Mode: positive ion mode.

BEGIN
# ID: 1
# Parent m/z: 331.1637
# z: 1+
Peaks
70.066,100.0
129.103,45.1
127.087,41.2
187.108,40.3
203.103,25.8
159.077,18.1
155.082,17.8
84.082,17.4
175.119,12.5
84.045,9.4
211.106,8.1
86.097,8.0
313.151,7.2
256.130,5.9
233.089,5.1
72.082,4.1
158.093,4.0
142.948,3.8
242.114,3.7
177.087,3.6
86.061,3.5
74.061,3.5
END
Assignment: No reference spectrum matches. No formula scored well. By mass alone: 159.077 C6H11N2O3+, 155.082 C7H11N2O2+, 129.103 C6H13N2O+, 127.087 C6H11N2O+, 86.097 C5H12N+. Retention time: 0.7 min.

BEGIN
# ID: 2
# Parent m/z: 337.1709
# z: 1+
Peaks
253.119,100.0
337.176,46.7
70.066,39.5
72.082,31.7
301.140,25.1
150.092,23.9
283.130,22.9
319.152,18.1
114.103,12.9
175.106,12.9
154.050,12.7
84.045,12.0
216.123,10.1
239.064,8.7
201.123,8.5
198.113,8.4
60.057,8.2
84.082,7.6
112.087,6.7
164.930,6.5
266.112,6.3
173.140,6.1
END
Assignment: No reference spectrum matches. No formula scored well. By mass alone: 173.140 C7H17N4O+, 150.092 C9H12NO+, 114.103 C5H12N3+, 112.087 C5H10N3+. Retention time: 0.8 min.

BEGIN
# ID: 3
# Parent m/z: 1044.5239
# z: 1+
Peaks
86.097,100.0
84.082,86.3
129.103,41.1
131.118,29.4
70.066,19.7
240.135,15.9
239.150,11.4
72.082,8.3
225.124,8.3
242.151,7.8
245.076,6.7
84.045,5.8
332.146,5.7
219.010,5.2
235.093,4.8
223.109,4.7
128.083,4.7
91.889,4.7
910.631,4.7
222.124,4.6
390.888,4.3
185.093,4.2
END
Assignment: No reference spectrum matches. No formula scored well. By mass alone: 131.118 C6H15N2O+, 129.103 C6H13N2O+. Retention time: 1.5 min.

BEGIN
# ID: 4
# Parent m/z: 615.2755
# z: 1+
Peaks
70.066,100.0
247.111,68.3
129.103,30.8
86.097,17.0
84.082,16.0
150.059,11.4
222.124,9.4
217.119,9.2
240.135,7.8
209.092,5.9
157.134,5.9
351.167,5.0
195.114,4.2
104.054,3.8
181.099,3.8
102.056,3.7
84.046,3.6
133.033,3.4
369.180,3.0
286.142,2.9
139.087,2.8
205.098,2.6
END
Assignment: Ion formula probably C27H40N6NaO9+. Another ion of the same compound would help confirm this. Retention time: 1.7 min.
Fragment ions: 70.066 C4H8N+ | 84.082 C5H10N+ | 86.097 C5H12N+ | 129.103 C6H13N2O+ | 157.134 C8H17N2O+ | 195.114 C10H15N2O2+ | 209.092 C10H13N2O3+ | 222.124 C11H16N3O2+ | 240.135 C11H18N3O3+

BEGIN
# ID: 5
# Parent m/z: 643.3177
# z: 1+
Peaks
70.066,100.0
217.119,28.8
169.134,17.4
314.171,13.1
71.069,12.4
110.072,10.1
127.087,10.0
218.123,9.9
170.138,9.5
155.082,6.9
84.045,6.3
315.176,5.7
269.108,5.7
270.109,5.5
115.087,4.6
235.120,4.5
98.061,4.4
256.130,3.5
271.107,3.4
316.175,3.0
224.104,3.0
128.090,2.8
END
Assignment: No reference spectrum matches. No formula scored well. By mass alone: 169.134 C9H17N2O+, 155.082 C7H11N2O2+, 127.087 C6H11N2O+, 110.072 C5H8N3+, 84.045 C4H6NO+. Retention time: 2.2 min.

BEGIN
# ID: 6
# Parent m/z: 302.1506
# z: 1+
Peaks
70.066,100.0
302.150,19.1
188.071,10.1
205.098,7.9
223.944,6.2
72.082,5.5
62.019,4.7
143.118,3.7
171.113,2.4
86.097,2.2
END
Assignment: Likely prolyltryptophan, O=C(O)C(Cc1c[nH]c2ccccc12)NC(=O)C1CCCN1 or a close isomer (C16H19N3O3, [M+H]+). Likely class: Carboxylic acids and derivatives. Retention time: 2.2 min.
Fragment ions: 70.066 C4H8N+ | 72.082 C4H10N+ | 188.071 C11H10NO2+ | 205.098 C11H13N2O2+ | 302.150 C16H20N3O3+ precursor
Structure candidates for C16H19N3O3 [M+H]+, most likely first: prolyltryptophan, O=C(O)C(Cc1c[nH]c2ccccc12)NC(=O)C1CCCN1, p=0.70 | not listed, p=0.30

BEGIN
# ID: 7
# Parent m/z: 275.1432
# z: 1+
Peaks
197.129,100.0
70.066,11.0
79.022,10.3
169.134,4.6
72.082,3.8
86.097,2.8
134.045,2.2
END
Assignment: Ion formula probably C12H23N2O3S+. This spectrum alone may not be enough to confirm it. Retention time: 2.6 min.
Fragment ions: 70.066 C4H8N+ | 79.022 C2H7OS+ | 169.134 C9H17N2O+ | 197.129 C10H17N2O2+
Structure candidates for C12H22N2O3S [M+H]+, most likely first: CCCCCCC1NC(C(=O)NCC(=O)O)CS1 (in silico), p=0.12 | not listed, p=0.88

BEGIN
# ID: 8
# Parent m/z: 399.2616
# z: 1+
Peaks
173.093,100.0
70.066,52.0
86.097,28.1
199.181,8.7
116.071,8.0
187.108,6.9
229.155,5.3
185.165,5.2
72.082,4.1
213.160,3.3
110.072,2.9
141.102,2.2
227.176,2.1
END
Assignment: Likely formula C19H34N4O5 ([M+H]+, ion C19H35N4O5+). Retention time: 2.8 min.
Fragment ions: 70.066 C4H8N+ | 72.082 C4H10N+ | 86.097 C5H12N+ | 116.071 C5H10NO2+ | 173.093 C7H13N2O3+ | 185.165 C10H21N2O+ | 187.108 C8H15N2O3+ | 199.181 C11H23N2O+ | 229.155 C11H21N2O3+

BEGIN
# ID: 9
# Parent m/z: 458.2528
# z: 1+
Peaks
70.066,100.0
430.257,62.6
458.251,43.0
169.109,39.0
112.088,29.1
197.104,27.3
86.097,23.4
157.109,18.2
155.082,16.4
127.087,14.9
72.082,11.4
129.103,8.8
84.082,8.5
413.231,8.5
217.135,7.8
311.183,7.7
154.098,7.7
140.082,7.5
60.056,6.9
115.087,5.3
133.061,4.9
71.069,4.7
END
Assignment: Ion formula probably C22H32N7O4+. Likely class: Carboxylic acids and derivatives. Retention time: 3.0 min.
Fragment ions: 70.066 C4H8N+ | 72.082 C4H10N+ | 84.082 C5H10N+ | 86.097 C5H12N+ | 112.088 C5H10N3+ | 115.087 C5H11N2O+ | 127.087 C6H11N2O+ | 129.103 C6H13N2O+ | 133.061 C4H9N2O3+ | 140.082 C6H10N3O+ | 154.098 C7H12N3O+ | 155.082 C7H11N2O2+ | 157.109 C6H13N4O+ | 169.109 C7H13N4O+ | 197.104 C8H13N4O2+ | 217.135 C13H17N2O+ | 311.183 C13H23N6O3+ | 413.231 C21H29N6O3+ | 430.257 C21H32N7O3+ | 458.251 C22H32N7O4+ precursor
Structure candidates for C22H31N7O4 [M+H]+, most likely first: N=C(N)NCCCC1NC(=O)CNC(=O)C2CCCN2C(=O)C(Cc2ccccc2)NC1=O (in silico), p=0.08 | N=C(N)NCCCC1NC(=O)C(Cc2ccccc2)NC(=O)C2CCCN2C(=O)CNC1=O (in silico), p=0.04 | not listed, p=0.88

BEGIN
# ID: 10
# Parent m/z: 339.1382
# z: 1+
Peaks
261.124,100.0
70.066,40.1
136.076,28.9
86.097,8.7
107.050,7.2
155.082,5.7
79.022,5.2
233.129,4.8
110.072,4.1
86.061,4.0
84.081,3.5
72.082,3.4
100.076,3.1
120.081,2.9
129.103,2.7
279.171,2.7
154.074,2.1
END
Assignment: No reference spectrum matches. No formula scored well. By mass alone: 155.082 C7H11N2O2+, 136.076 C8H10NO+, 107.050 C7H7O+. Retention time: 3.0 min.

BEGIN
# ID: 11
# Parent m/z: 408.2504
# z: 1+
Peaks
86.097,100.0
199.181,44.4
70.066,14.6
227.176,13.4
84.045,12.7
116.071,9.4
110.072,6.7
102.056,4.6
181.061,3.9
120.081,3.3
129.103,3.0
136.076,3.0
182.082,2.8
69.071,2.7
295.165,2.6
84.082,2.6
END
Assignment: [M+H]+ of C21H33N3O5; a weak lead is Leu-Ile-Tyr, CCC(C)C(NC(=O)C(N)CC(C)C)C(=O)NC(Cc1ccc(O)cc1)C(=O)O or something close to it. Likely class: Polypeptides. Retention time: 3.8 min.
Fragment ions: 70.066 C4H8N+ | 84.045 C4H6NO+ | 86.097 C5H12N+ | 102.056 C4H8NO2+ | 110.072 C5H8N3+ | 116.071 C5H10NO2+ | 199.181 C11H23N2O+ | 227.176 C12H23N2O2+
Structure candidates for C21H33N3O5 [M+H]+, most likely first: Leu-Ile-Tyr, CCC(C)C(NC(=O)C(N)CC(C)C)C(=O)NC(Cc1ccc(O)cc1)C(=O)O, p=0.05 | Leu-Leu-Tyr, CC(C)CC(N)C(=O)NC(CC(C)C)C(=O)NC(Cc1ccc(O)cc1)C(=O)O, p=0.05 | Ile-Ile-Tyr, CCC(C)C(N)C(=O)NC(C(=O)NC(Cc1ccc(O)cc1)C(=O)O)C(C)CC, p=0.03 | Ile-Leu-Tyr, CCC(C)C(N)C(=O)NC(CC(C)C)C(=O)NC(Cc1ccc(O)cc1)C(=O)O, p=0.03 | not listed, p=0.84

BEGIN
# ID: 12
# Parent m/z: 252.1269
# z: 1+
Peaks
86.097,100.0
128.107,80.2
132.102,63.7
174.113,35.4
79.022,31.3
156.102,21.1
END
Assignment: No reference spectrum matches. Ranked ion formulas (unconfirmed): C10H22NO4S+ 0.85. Assuming C10H22NO4S+: fragments: 174.113 C8H16NO3+, 156.102 C8H14NO2+, 132.102 C6H14NO2+, 128.107 C7H14NO+, 86.097 C5H12N+, 79.022 C2H7OS+. Retention time: 4.0 min.

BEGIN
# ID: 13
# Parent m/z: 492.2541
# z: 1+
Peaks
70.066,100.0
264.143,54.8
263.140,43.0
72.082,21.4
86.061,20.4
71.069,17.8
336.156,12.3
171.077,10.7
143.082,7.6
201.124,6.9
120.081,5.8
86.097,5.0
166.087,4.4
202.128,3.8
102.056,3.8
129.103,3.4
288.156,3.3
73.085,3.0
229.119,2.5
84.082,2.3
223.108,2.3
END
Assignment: Ion formula probably C24H35N4O7+. The selected precursor is its M+1 isotope peak. Retention time: 4.2 min.

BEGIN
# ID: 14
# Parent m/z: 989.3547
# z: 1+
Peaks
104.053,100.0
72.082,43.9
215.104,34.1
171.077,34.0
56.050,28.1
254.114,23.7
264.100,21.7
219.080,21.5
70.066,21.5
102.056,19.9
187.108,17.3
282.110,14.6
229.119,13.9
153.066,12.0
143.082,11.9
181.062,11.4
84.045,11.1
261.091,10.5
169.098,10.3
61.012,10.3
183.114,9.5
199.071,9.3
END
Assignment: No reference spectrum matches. No formula scored well. By mass alone: 171.077 C7H11N2O3+, 169.098 C8H13N2O2+, 153.066 C7H9N2O2+, 143.082 C6H11N2O2+, 102.056 C4H8NO2+, 84.045 C4H6NO+. Retention time: 4.5 min.

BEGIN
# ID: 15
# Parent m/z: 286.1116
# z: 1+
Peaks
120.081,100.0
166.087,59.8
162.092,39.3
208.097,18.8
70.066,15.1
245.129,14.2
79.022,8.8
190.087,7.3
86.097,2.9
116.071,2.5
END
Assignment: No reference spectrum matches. Ranked ion formulas (unconfirmed): C13H20NO4S+ 0.64. If right, neutral C13H19NO4S, [M+H]+. Assuming C13H20NO4S+: fragment formulas: 208.097 C11H14NO3+, 190.087 C11H12NO2+, 166.087 C9H12NO2+, 162.092 C10H12NO+, 120.081 C8H10N+, 79.022 C2H7OS+, 70.066 C4H8N+. Retention time: 4.8 min.

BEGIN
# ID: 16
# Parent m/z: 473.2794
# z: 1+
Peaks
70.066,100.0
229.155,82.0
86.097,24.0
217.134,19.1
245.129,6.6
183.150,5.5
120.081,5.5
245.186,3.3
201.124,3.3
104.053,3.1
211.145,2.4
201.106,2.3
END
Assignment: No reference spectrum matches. No formula scored well. By mass alone: 120.081 C8H10N+, 86.097 C5H12N+. Retention time: 5.3 min.

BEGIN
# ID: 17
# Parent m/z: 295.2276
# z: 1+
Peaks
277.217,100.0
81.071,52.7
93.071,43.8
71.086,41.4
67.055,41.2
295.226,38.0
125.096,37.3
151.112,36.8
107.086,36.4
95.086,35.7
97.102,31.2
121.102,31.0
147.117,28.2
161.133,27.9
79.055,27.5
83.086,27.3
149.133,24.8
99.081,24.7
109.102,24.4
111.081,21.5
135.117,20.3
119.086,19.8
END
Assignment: Tentatively the lipid FA 18:3;O (C18H30O3, [M+H]+). Retention time: 8.2 min.
Fragment ions: 67.055 C5H7+ | 71.086 C5H11+ | 79.055 C6H7+ | 81.071 C6H9+ | 83.086 C6H11+ | 93.071 C7H9+ | 95.086 C7H11+ | 97.102 C7H13+ | 99.081 C6H11O+ | 107.086 C8H11+ | 109.102 C8H13+ | 111.081 C7H11O+ | 119.086 C9H11+ | 121.102 C9H13+ | 125.096 C8H13O+ | 135.117 C10H15+ | 147.117 C11H15+ | 149.133 C11H17+ | 151.112 C10H15O+ | 161.133 C12H17+ | 277.217 C18H29O2+ | 295.226 C18H31O3+ precursor

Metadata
Species: Akkermansia muciniphila
Instrument: Q Exactive
This injection: time: 24 h; strain: ATCC BAA-835; extract: methanol-water 1:1; method: C18 reverse phase, positive ESI, Q Exactive; treatment: chemical mixture added
Data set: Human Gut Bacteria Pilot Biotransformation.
Keywords: biotransformation, hamburger
Accession: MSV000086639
